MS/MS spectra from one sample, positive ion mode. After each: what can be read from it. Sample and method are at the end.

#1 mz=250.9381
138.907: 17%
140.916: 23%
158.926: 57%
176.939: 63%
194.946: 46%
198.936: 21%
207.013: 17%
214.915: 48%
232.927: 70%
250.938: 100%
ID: Losses from the precursor: H2O to 232.927, 2 H2O to 214.915. tR 0.3 min.

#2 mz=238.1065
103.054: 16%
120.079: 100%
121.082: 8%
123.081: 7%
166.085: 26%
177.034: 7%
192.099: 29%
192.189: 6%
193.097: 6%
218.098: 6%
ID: Tentatively N-lactoyl-phenylalanine, CC(O)C(=O)NC(Cc1ccccc1)C(=O)O or a related isomer (C12H15NO4, [M+H]+). Class: Carboxylic acids and derivatives. Estimated probability 0.57. tR 4.5 min.
Fragment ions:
103.054 C8H7+
120.079 C8H10N+
123.081 C8H11O+
166.085 C9H12NO2+
192.099 C11H14NO2+
Structure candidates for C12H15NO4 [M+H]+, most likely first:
N-lactoyl-phenylalanine, CC(O)C(=O)NC(Cc1ccccc1)C(=O)O 34%
2-[(2-methoxyacetyl)amino]-3-phenylpropanoic acid, COCC(=O)NC(Cc1ccccc1)C(=O)O 5%
2-(ethoxycarbonylamino)-3-phenylpropanoic acid, CCOC(=O)NC(Cc1ccccc1)C(=O)O 5%
other 56%

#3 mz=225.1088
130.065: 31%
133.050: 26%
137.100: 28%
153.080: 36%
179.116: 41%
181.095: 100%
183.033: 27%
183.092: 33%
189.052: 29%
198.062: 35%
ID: No annotation. tR 3.6 min.

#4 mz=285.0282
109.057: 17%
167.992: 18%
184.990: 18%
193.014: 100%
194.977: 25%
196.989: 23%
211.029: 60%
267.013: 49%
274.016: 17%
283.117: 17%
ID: Losses from the precursor: C2H2O3 to 211.029. tR 2.3 min.

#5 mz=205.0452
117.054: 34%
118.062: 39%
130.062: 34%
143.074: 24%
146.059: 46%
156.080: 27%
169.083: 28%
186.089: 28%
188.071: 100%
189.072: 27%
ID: Low-mass fragments fit 117.054 C5H9O3+. tR 2.3 min.

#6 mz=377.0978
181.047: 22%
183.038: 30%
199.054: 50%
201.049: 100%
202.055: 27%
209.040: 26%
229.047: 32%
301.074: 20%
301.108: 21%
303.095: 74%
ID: Losses from the precursor: C2H2O3 to 303.095. Formula candidates: C17H17N2O8+ (score 0.12, explains 88%); C18H18FN2O4S+ (score 0.09, explains 96%). tR 4.0 min.

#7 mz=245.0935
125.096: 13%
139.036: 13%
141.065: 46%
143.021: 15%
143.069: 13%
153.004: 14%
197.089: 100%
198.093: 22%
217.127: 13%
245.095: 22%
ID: Losses from the precursor: CH4S to 197.089. Formula candidates: C13H13N2O3+ (score 0.28, explains 44%). tR 2.5 min.

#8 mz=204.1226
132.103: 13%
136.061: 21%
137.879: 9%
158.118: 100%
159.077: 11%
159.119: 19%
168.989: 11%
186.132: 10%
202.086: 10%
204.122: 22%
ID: Ion formula probably C9H18NO4+. Estimated probability 0.70. tR 4.2 min.
Fragment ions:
132.103 C6H14NO2+
136.061 C4H10NO4+
158.118 C8H16NO2+
204.122 C9H18NO4+ precursor

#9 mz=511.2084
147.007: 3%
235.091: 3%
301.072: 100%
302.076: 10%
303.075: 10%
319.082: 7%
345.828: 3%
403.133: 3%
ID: Formula candidates: C27H31N2O8+ (score 0.08, explains 82%). tR 4.1 min.

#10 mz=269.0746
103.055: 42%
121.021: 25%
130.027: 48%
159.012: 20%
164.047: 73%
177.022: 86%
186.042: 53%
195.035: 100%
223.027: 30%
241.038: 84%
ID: No confident match or formula. tR 4.0 min.

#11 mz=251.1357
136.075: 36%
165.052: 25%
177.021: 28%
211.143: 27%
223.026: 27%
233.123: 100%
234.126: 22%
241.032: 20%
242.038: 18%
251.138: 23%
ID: Losses from the precursor: H2O to 233.123. Formula candidates: C8H19N4O5+ (score 0.23, explains 43%). tR 4.2 min.

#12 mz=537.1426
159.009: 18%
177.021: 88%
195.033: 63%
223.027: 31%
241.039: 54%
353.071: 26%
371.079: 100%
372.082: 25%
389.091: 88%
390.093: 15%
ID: Formula candidates: C25H29O11S+ (score 0.15, explains 100%). tR 4.0 min.

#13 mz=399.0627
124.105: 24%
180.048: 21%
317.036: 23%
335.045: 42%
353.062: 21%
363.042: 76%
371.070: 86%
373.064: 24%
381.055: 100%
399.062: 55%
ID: Losses from the precursor: 2 H2O to 363.042, CH2O2 + H2O to 335.045. tR 3.9 min.

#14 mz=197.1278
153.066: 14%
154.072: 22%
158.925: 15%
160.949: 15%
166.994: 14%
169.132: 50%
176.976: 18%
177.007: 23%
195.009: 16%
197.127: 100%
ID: Losses from the precursor: CO to 169.132. tR 0.0 min.

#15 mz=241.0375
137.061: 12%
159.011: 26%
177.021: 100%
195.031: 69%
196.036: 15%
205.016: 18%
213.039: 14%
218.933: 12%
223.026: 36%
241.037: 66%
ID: Losses from the precursor: H2O to 223.026, 2 H2O to 205.016, CH2O2 to 195.031, CH2O2 + H2O to 177.021. tR 3.9 min.

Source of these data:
Source given for the study: mixed oral bacterial isolates
Instrument: maXis
Material: biofilm extract
Title: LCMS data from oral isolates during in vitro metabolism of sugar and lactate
Keywords: oral bacteria
